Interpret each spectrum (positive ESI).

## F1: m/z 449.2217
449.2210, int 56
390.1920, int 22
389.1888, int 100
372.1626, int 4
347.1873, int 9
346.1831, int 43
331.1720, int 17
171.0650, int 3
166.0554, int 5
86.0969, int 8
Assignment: By mass alone: 86.0969 C5H12N+. Tentative formulas, best first: C22H33N4O4S+ (88% of fragment height). It comes off at 1.6 min.

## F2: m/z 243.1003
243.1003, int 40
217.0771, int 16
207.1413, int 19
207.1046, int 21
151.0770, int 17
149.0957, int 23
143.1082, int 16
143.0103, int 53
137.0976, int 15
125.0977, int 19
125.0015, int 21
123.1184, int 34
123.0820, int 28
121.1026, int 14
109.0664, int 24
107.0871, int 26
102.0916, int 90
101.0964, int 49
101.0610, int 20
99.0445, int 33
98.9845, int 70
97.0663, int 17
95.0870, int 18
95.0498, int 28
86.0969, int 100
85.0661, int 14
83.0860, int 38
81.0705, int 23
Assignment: By mass alone: 102.0916 C5H12NO+, 101.0964 C6H13O+, 99.0445 C5H7O2+, 95.0498 C6H7O+, 86.0969 C5H12N+, 83.0860 C6H11+, 81.0705 C6H9+. It comes off at 1.5 min.

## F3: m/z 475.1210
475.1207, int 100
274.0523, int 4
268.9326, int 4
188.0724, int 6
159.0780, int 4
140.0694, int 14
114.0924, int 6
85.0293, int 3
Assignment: Composition C21H24NaO11+; not identified further. This ion alone may not settle the call. It comes off at 1.0 min.

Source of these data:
Listed for the study as a whole: Homo sapiens, environmental samples
Instrument: Orbitrap (Q-Exactive)
Study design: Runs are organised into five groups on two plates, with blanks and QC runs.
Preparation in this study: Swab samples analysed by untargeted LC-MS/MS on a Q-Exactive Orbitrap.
Material: swab
Repository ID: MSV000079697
